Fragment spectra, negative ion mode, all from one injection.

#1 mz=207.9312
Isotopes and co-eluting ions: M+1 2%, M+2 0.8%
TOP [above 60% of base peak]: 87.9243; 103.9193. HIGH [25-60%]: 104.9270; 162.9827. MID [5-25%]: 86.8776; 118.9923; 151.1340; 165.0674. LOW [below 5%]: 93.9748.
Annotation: Likely inorganic or metal-containing ion. (p = 0.80). Eluted at 0.7 min. Energy setting: 30.

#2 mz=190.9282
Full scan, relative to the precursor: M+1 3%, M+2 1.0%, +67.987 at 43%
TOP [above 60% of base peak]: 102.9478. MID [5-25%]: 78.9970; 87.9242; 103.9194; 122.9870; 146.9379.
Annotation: Likely inorganic or metal-containing ion. (p = 0.80). Eluted at 0.8 min. Energy setting: 30.

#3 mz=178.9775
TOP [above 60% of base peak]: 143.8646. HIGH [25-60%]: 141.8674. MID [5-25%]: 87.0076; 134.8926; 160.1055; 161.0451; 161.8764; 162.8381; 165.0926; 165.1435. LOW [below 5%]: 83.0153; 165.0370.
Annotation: Likely inorganic or metal-containing ion. (p = 0.80). Eluted at 0.8 min. Energy setting: 30.

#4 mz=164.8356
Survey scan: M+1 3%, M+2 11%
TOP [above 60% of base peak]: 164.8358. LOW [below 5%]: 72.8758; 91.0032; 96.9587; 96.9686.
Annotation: Likely inorganic or metal-containing ion. (p = 0.65). Eluted at 0.9 min. Energy setting: 30.

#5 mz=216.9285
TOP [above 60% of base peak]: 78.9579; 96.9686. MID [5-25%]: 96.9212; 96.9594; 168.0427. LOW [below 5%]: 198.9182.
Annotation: Likely inorganic or metal-containing ion. (p = 0.80). Eluted at 0.9 min. Energy setting: 30.

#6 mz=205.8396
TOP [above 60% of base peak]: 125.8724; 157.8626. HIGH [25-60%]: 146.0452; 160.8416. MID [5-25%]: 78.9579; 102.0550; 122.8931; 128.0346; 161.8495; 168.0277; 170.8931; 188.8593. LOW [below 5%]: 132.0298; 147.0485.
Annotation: Likely inorganic or metal-containing ion. (p = 0.80). Eluted at 0.9 min. Energy setting: 30.

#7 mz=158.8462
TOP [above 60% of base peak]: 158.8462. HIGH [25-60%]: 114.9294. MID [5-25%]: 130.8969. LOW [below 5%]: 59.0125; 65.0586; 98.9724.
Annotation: Likely inorganic or metal-containing ion. (p = 0.80). Eluted at 0.9 min. Energy setting: 30.

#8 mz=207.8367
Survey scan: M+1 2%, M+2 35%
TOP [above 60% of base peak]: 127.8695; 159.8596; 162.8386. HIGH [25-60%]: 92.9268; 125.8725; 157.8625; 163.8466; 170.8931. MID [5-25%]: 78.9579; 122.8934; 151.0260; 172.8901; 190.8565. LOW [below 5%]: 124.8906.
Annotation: Likely inorganic or metal-containing ion. (p = 0.80). Eluted at 0.9 min. Energy setting: 30.

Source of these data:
Organism: Homo sapiens
Mass spectrometer: Thermo Q Exactive Orbitrap
Material: cultured cells
Method: negative mode, reversed phase
Strain: 5637 bladder cancer cell line
Time: 24 h
Run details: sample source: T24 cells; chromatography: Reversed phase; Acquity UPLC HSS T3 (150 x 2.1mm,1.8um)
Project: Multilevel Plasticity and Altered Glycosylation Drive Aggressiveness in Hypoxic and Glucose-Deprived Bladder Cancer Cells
